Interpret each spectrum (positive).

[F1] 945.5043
453.336 100 C30H45O3+
145.050 55
133.050 41 C5H9O4+
85.029 40 C4H5O2+
471.347 39 C30H47O4+
127.039 29
163.060 28 C6H11O5+
97.029 27 C5H5O2+
425.342 20 C29H45O2+
115.039 20 C5H7O3+
Result: Tentatively CC1(C)CCC2(C(=O)OC3OC(COC4OCC(O)C(O)C4O)C(O)C(O)C3OC3OC(CO)C(O)C(O)C3O)CCC3(C)C(=CCC4C5(C)CC(O)C(O)C(C)(CO)C5CCC43C)C2C1 or a related isomer (C47H76O19, [M+H]+). Likely class: Prenol lipids. It comes off at 316 s.

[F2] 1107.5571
453.336 100 C30H45O3+
145.049 88
163.060 53 C6H11O5+
85.029 51 C4H5O2+
471.347 46 C30H47O4+
133.049 41 C5H9O4+
127.039 31
295.102 31 C11H19O9+
97.029 29 C5H5O2+
325.113 27 C12H21O10+
Result: Tentatively CC1(C)CCC2(C(=O)OC3OC(COC4OCC(O)C(O)C4O)C(O)C(OC4OC(CO)C(O)C(O)C4O)C3OC3OC(CO)C(O)C(O)C3O)CCC3(C)C(=CCC4C5(C)CC(O)C(O)C(C)(CO)C5CCC43C)C2C1 or a related isomer (C53H86O24, [M+H]+). Likely class: Prenol lipids. It comes off at 313 s.

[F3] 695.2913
645.255 100 C34H37N4O9+ loss of CH6O2
663.266 56 C34H39N4O10+ loss of CH4O
166.086 44 C9H12NO2+
480.174 37 C22H28N2O10+•
138.092 29 C8H12NO+
357.145 24 C19H21N2O5+
217.134 19 C13H17N2O+
263.139 17 C14H19N2O3+
228.137 15
617.261 15 C33H37N4O8+ loss of C2H6O3
Result: C35H43N4O11+; most likely C35H42N4O11 as [M+H]+. No structure assigned. Likely class: Tetrapyrroles and derivatives. This scan alone may not settle the call. It comes off at 275 s.

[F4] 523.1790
523.178 100 C23H32NaO12+ precursor
401.142 81 C16H26NaO10+
85.065 40 C5H9O+
307.263 10
325.273 7
109.102 5 C8H13+
123.117 5 C9H15+
95.086 5 C7H11+
81.070 5 C6H9+
289.252 4
Result: Ion formula probably C23H32NaO12+. It comes off at 304 s.

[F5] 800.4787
191.179 100
453.336 99 C30H45O3+
471.347 83 C30H47O4+
189.164 27
425.340 26 C29H45O2+
203.180 26
407.330 21 C29H43O+
201.164 19
263.164 19 C16H23O3+
217.195 16 C16H25+
Result: Tentatively Ilekudinoside D, CC1CCC2(C(=O)OC3OC(CO)C(O)C(O)C3O)CCC3(C)C(=CCC4C5(C)CCC(OC6OCC(O)C(O)C6O)C(C)(CO)C5CCC43C)C2C1(C)O or a related isomer (C41H66O14, [M+NH4]+). Likely class: Prenol lipids. It comes off at 292 s.

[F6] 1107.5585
453.336 100 C30H45O3+
145.050 88
133.050 49 C5H9O4+
85.029 49 C4H5O2+
163.060 40 C6H11O5+
471.348 39 C30H47O4+
97.029 33 C5H5O2+
127.039 30
259.082 28 C11H15O7+
295.103 28 C11H19O9+
Result: Tentatively CC1(C)CCC2(C(=O)OC3OC(COC4OCC(O)C(O)C4O)C(O)C(OC4OC(CO)C(O)C(O)C4O)C3OC3OC(CO)C(O)C(O)C3O)CCC3(C)C(=CCC4C5(C)CC(O)C(O)C(C)(CO)C5CCC43C)C2C1 or a related isomer (C53H86O24, [M+H]+). Likely class: Prenol lipids. It comes off at 273 s.

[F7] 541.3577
171.138 100 C10H19O2+
307.263 72
332.158 67
123.117 64 C9H15+
85.065 61 C5H9O+
125.096 55 C8H13O+
343.285 37 C20H39O4+
361.295 31 C20H41O5+
288.132 31
169.122 30 C10H17O2+
Result: C26H53O11+; most likely C26H52O11 as [M+H]+. No structure assigned. It comes off at 262 s.

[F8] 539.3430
305.247 100
323.258 87
85.065 81 C5H9O+
171.138 73 C10H19O2+
109.101 67 C8H13+
121.101 63
81.070 52 C6H9+
123.117 51 C9H15+
135.117 48
287.237 45 C20H31O+
Result: Ion formula probably C26H51O11+. Another ion of the same compound would help confirm this. It comes off at 273 s.

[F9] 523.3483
85.065 100 C5H9O+
307.263 44
123.117 43 C9H15+
81.070 39 C6H9+
95.086 35 C7H11+
109.102 32 C8H13+
325.274 28 C20H37O3+
135.117 22
289.252 22
149.132 21
Result: Ion formula probably C26H51O10+. It comes off at 310 s.

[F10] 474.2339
209.154 100 C13H21O2+
191.143 45 C13H19O+
410.350 35
456.356 32
428.360 27
474.239 25 C22H36NO10+ precursor
191.179 14
438.346 14
192.183 11
109.101 8 C8H13+
Result: Ion formula probably C22H36NO10+. It comes off at 318 s.

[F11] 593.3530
309.279 100 C20H37O2+
137.133 81 C10H17+
149.133 73
81.070 70 C6H9+
291.268 66 C20H35O+
123.117 62 C9H15+
95.086 58 C7H11+
153.127 58 C10H17O+
109.101 42 C8H13+
279.268 31 C19H35O+
Result: Ion formula probably C29H53O12+. It comes off at 317 s.

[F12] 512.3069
133.050 100 C5H9O4+
115.039 86 C5H7O3+
137.132 55 C10H17+
81.070 49 C6H9+
155.143 47 C10H19O+
97.029 25 C5H5O2+
87.045 23 C4H7O2+
492.230 17
85.029 16 C4H5O2+
111.117 15 C8H15+
Result: Ion formula probably C23H46NO11+. This scan alone may not settle the call. It comes off at 285 s.

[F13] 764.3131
191.070 100 C11H11O3+
387.144 54 C21H23O7+
151.039 51 C8H7O3+
263.092 23 C14H15O5+
355.117 16 C20H19O6+
137.060 15 C8H9O2+
181.049 10 C9H9O4+
209.081 8 C11H13O4+
167.070 7 C9H11O3+
369.133 7 C21H21O6+
Result: Tentatively COc1cc(C2OC(c3cc(OC)c(OC(CO)C(O)c4ccc(OC5OC(CO)C(O)C(O)C5O)c(OC)c4)c(OC)c3)C3COCC23)ccc1O or a related isomer (C37H46O16, [M+NH4]+). Likely class: Lignan glycosides. It comes off at 299 s.

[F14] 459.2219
99.081 100 C6H11O+
459.224 55 C22H35O10+ precursor
193.159 41 C13H21O+
211.169 40 C13H23O2+
127.039 29
85.029 21 C4H5O2+
135.117 14
109.029 13 C6H5O2+
155.107 13 C9H15O2+
415.193 12
Result: C22H35O10+; most likely C22H34O10 as [M+H]+. No structure assigned. It comes off at 255 s.

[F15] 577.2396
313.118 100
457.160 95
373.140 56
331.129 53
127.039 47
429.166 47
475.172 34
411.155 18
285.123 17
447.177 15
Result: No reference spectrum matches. Formula candidates: C28H37N2O11+ 0.66; C29H41N2O6S2+ 0.12. The first would be C28H36N2O11 as [M+H]+. Assuming C28H37N2O11+: fragments: 475.172 C23H27N2O9+, 457.160 C23H25N2O8+, 447.177 C22H27N2O8+, 429.166 C22H25N2O7+, 411.155 C22H23N2O6+, 373.140 C19H21N2O6+, 331.129 C17H19N2O5+, 313.118 C17H17N2O4+, 285.123 C16H17N2O3+. It comes off at 274 s.

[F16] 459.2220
211.169 100 C13H23O2+
193.159 18 C13H21O+
175.148 15 C13H19+
137.096 5 C9H13O+
85.029 5 C4H5O2+
127.039 4
135.117 4
119.086 4 C9H11+
133.101 4
Result: Tentatively CC1=CC(=O)CC(C)(C)C1CCC(C)OC1OC(COC(=O)CC(=O)O)C(O)C(O)C1O or a related isomer (C22H34O10, [M+H]+). Likely class: Fatty Acyls. It comes off at 314 s.
Ranked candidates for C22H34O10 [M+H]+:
  0.67 CC1=CC(=O)CC(C)(C)C1CCC(C)OC1OC(COC(=O)CC(=O)O)C(O)C(O)C1O
  0.33 not listed

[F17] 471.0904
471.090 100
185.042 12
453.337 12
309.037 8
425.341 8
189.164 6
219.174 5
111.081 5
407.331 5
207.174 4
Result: The ion is C21H20NaO11+. This scan alone may not settle the call. It comes off at 283 s.

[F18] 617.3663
467.315 100 C30H43O4+
191.179 71
201.164 69
149.133 62
203.180 61
189.164 54
109.101 37 C8H13+
161.132 33 C12H17+
233.153 32 C15H21O2+
187.148 26 C14H19+
Result: Ion formula probably C35H53O9+. It comes off at 323 s.
Ranked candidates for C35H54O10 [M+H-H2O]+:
  0.11 CC1(C(=O)O)CCC2(C(=O)O)CCC3(C)C(=CCC4C5(C)CCC(OC6OCC(O)C(O)C6O)C(C)(CO)C5CCC43C)C2C1
  0.89 not listed

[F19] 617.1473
617.147 100 C27H30NaO15+ precursor
191.179 47
201.164 26
331.099 26 C12H20NaO9+
467.316 24
203.179 20
149.132 14
189.163 13
161.132 13 C12H17+
247.170 12 C16H23O2+
Result: C27H30NaO15+; most likely C27H30O15 as [M+Na]+. No structure assigned. It comes off at 277 s.
Ranked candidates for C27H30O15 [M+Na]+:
  0.30 kaempferol-3-O-rutinoside, CC1OC(OCC2OC(Oc3c(-c4ccc(O)cc4)oc4cc(O)cc(O)c4c3=O)C(O)C(O)C2O)C(O)C(O)C1O
  0.07 Datiscetin-3-O-rutinoside, CC1OC(OCC2OC(Oc3c(-c4ccccc4O)oc4cc(O)cc(O)c4c3=O)C(O)C(O)C2O)C(O)C(O)C1O
  0.05 Kaempferol-7-O-neohesperidoside, CC1OC(OC2C(Oc3c(-c4ccc(O)cc4)oc4cc(O)cc(O)c4c3=O)OC(CO)C(O)C2O)C(O)C(O)C1O
  0.05 kaempfenol-3-rham(4)-gluc, CC1OC(OC2C(CO)OC(Oc3c(-c4ccc(O)cc4)oc4cc(O)cc(O)c4c3=O)C(O)C2O)C(O)C(O)C1O
  0.05 Veronicastroside, CC1OC(OC2C(Oc3cc(O)c4c(=O)cc(-c5ccc(O)c(O)c5)oc4c3)OC(CO)C(O)C2O)C(O)C(O)C1O
  0.48 not listed

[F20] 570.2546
361.164 100 C20H25O6+
219.101 33 C13H15O3+
343.154 27 C20H23O5+
181.086 24 C10H13O3+
189.091 23 C12H13O2+
317.138 19 C18H21O5+
167.070 12 C9H11O3+
207.102 8 C12H15O3+
285.113 7 C17H17O4+
315.124 6 C18H19O5+
Result: Tentatively COc1cc(C2Oc3c(OC)cc(CCCO)cc3C2COC2OC(CO)C(O)C(O)C2O)cc(OC)c1O or a related isomer (C27H36O12, [M+NH4]+). Likely class: 2-arylbenzofuran flavonoids. It comes off at 266 s.

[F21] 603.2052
603.204 100 C28H36NaO13+ precursor
453.336 39
189.163 22
201.164 21
203.180 19
149.133 19
177.164 15
109.102 12 C8H13+
161.133 11 C12H17+
219.175 10 C15H23O+
Result: Ion formula probably C28H36NaO13+. This scan alone may not settle the call. It comes off at 281 s.

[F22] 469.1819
307.129 100 C15H19N2O5+
325.139 87 C15H21N2O6+
191.081 58 C10H11N2O2+
433.161 25 C21H25N2O8+ loss of 2 H2O
415.150 25 C21H23N2O7+ loss of 3 H2O
451.171 25 C21H27N2O9+ loss of H2O
331.129 21 C17H19N2O5+
289.118 20 C15H17N2O4+
349.139 17 C17H21N2O6+
397.139 14 C21H21N2O6+ loss of H8O4
Result: Ion formula probably C21H29N2O10+. It comes off at 267 s.

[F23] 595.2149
595.214 100 C30H36NaO11+ precursor
398.133 18 C20H23NaO7+•
287.055 18 C15H11O6+
368.121 3
85.029 2 C4H5O2+
380.120 2
399.140 2 C20H24NaO7+
411.142 1 C21H24NaO7+
195.959 1
143.865 1
Result: Ion formula probably C30H36NaO11+. It comes off at 293 s.

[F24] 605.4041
191.179 100
455.351 45 C30H47O3+
203.179 26
409.346 16 C29H45O+
189.164 14
201.164 14
95.086 12 C7H11+
73.029 12 C3H5O2+
217.195 11 C16H25+
177.163 11
Result: [M+H]+ of C35H56O8; probably ziyuglycoside II, CC1CCC2(C(=O)O)CCC3(C)C(=CCC4C5(C)CCC(OC6OCC(O)C(O)C6O)C(C)(C)C5CCC43C)C2C1(C)O or a near isomer. Likely class: Prenol lipids. It comes off at 316 s.
Ranked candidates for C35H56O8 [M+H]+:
  0.18 ziyuglycoside II, CC1CCC2(C(=O)O)CCC3(C)C(=CCC4C5(C)CCC(OC6OCC(O)C(O)C6O)C(C)(C)C5CCC43C)C2C1(C)O
  0.07 CC1(C)CCC2(C(=O)O)CCC3(C)C(=CCC4C5(C)CCC(OC6OCC(O)C(O)C6O)C(C)(C)C5CCC43C)C2C1O
  0.75 not listed

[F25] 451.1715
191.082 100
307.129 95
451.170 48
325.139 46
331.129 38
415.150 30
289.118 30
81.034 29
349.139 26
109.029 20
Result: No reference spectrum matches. Formula candidates: C21H27N2O9+ 0.82. The first would be C21H26N2O9 as [M+H]+. Assuming C21H27N2O9+: peaks explained: 415.150 C21H23N2O7+, 349.139 C17H21N2O6+, 331.129 C17H19N2O5+, 325.139 C15H21N2O6+, 307.129 C15H19N2O5+, 289.118 C15H17N2O4+, 191.082 C10H11N2O2+, 109.029 C6H5O2+, 81.034 C5H5O+. Mass differences fit 2 H2O to 415.150, C6H10O5 to 289.118. It comes off at 267 s.

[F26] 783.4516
453.336 100 C30H45O3+
471.347 33 C30H47O4+
85.029 23 C4H5O2+
203.179 23
189.164 22
425.341 21 C29H45O2+
97.029 21 C5H5O2+
201.164 20
133.050 19 C5H9O4+
149.132 19
Result: [M+H]+ of C41H66O14; probably 3-Ara-28-Glc-Bayogenin, CC1(C)CCC2(C(=O)OC3OC(CO)C(O)C(O)C3O)CCC3(C)C(=CCC4C5(C)CC(O)C(OC6OCC(O)C(O)C6O)C(C)(CO)C5CCC43C)C2C1 or a near isomer. Likely class: Prenol lipids. It comes off at 327 s.

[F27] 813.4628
453.336 100 C30H45O3+
471.347 26 C30H47O4+
189.164 26
85.029 26 C4H5O2+
149.132 25
207.174 23 C14H23O+
203.180 22
201.164 22
425.342 22 C29H45O2+
407.330 21 C29H43O+
Result: [M+H]+ of C42H68O15; probably 3-Glu-28-Glu-Bayogenin (NMR), CC1(C)CCC2(C(=O)OC3OC(CO)C(O)C(O)C3O)CCC3(C)C(=CCC4C5(C)CC(O)C(OC6OC(CO)C(O)C(O)C6O)C(C)(CO)C5CCC43C)C2C1 or a near isomer. It comes off at 312 s.

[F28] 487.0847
487.085 100 C21H20NaO12+ precursor
325.032 22 C15H10NaO7+
185.042 14 C6H10NaO5+
324.024 5 C15H9NaO7+•
163.039 3 C9H7O3+
85.029 1 C4H5O2+
Result: Tentatively Hyperoside, O=c1c(OC2OC(CO)C(O)C(O)C2O)c(-c2ccc(O)c(O)c2)oc2cc(O)cc(O)c12 or a related isomer (C21H20O12, [M+Na]+). Likely class: Flavonoids. It comes off at 273 s.
Ranked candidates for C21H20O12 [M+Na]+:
  0.65 Hyperoside, O=c1c(OC2OC(CO)C(O)C(O)C2O)c(-c2ccc(O)c(O)c2)oc2cc(O)cc(O)c12
  0.08 Isoquercitroside, O=c1c(OC2OC(C(O)CO)C(O)C2O)c(-c2ccc(O)c(O)c2)oc2cc(O)cc(O)c12
  0.27 not listed

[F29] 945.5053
453.336 100 C30H45O3+
471.347 37 C30H47O4+
145.050 29
133.050 25 C5H9O4+
407.331 25 C29H43O+
85.029 24 C4H5O2+
425.341 22 C29H45O2+
189.164 20
207.174 20 C14H23O+
149.132 20
Result: Tentatively CC1(C)CCC2(C(=O)OC3OC(COC4OCC(O)C(O)C4O)C(O)C(O)C3OC3OC(CO)C(O)C(O)C3O)CCC3(C)C(=CCC4C5(C)CC(O)C(O)C(C)(CO)C5CCC43C)C2C1 or a related isomer (C47H76O19, [M+H]+). Likely class: Prenol lipids. It comes off at 281 s.

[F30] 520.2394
195.102 100 C11H15O3+
85.029 91 C4H5O2+
129.055 68 C6H9O3+
71.050 51 C4H7O+
147.065 21 C6H11O4+
163.075 15 C10H11O2+
305.139 10
83.050 9 C5H7O+
164.092 9 C6H14NO4+
207.101 6 C12H15O3+
Result: Tentatively C=CCc1cc(OC)c(OC2OC(COC3OC(C)C(O)C(O)C3O)C(O)C(O)C2O)c(OC)c1 or a related isomer (C23H34O12, [M+NH4]+). Likely class: Organooxygen compounds. It comes off at 290 s.
Ranked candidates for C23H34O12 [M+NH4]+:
  0.38 C=CCc1cc(OC)c(OC2OC(COC3OC(C)C(O)C(O)C3O)C(O)C(O)C2O)c(OC)c1
  0.62 not listed

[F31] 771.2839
771.285 100 C37H48NaO16+ precursor
609.229 23 C31H38NaO11+
412.150 16 C21H25NaO7+•
351.105 10 C15H20NaO8+
334.924 7
365.126 7
519.358 7
267.105 6
420.785 5
638.216 5 C28H39NaO15+•
Result: C37H48NaO16+; most likely C37H48O16 as [M+Na]+. No structure assigned. This scan alone may not settle the call. It comes off at 284 s.
Ranked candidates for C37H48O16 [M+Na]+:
  0.11 COc1cc(C(O)C(CO)Oc2c(OC)cc(C3Oc4c(OC)cc(CCCO)cc4C3CO)cc2OC)ccc1OC1OC(CO)C(O)C(O)C1O (in silico)
  0.06 COc1cc(CC2COC(c3cc(OC)c(OC(CO)C(O)c4ccc(OC5OC(CO)C(O)C(O)C5O)c(OC)c4)c(OC)c3)C2CO)ccc1O (in silico)
  0.83 not listed

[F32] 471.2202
471.220 100 C21H36NaO10+ precursor
453.336 24
425.341 22
111.081 18 C7H11O+
201.164 15
407.331 15
189.164 13
219.174 12 C15H23O+
203.179 12
207.174 10 C14H23O+
Result: C21H36NaO10+; most likely C21H36O10 as [M+Na]+. No structure assigned. This scan alone may not settle the call. It comes off at 328 s.
Ranked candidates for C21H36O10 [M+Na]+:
  0.19 C=CC(C)(CCC=C(C)C)OC1OC(COC2OC(CO)C(O)C2O)C(O)C(O)C1O
  0.14 Linalyl beta-vicianoside, C=CC(C)(CCC=C(C)C)OC1OC(COC2OCC(O)C(O)C2O)C(O)C(O)C1O
  0.67 not listed

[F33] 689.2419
689.241 100 C32H42NaO15+ precursor
205.047 54 C9H10NaO4+
334.917 13
334.952 10
415.135 10
429.150 9 C21H26NaO8+
279.085 8 C12H16NaO6+
416.064 7
604.767 6
325.817 6
Result: Ion formula probably C32H42NaO15+. It comes off at 258 s.

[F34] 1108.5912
145.049 100
85.029 71 C4H5O2+
455.352 71 C30H47O3+
133.050 65 C5H9O4+
295.103 45 C11H19O9+
97.029 45 C5H5O2+
163.060 42 C6H11O5+
127.039 41
259.081 34 C11H15O7+
191.179 33
Result: Tentatively CC1(C)CCC2(C(=O)OC3OC(COC4OC(CO)C(O)C(O)C4O)C(O)C(O)C3O)CCC3(C)C(=CCC4C5(C)CCC(OC6OC(CO)C(O)C(OC7OCC(O)C(O)C7O)C6O)C(C)(CO)C5CCC43C)C2C1 or a related isomer (C53H86O23, [M+NH4]+). Likely class: Prenol lipids. It comes off at 283 s.

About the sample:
Organism: Aralia nudicaulis
Acquired on: Orbitrap Fusion
This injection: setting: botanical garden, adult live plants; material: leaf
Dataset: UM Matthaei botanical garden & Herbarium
Keywords: Plant peptides
Repository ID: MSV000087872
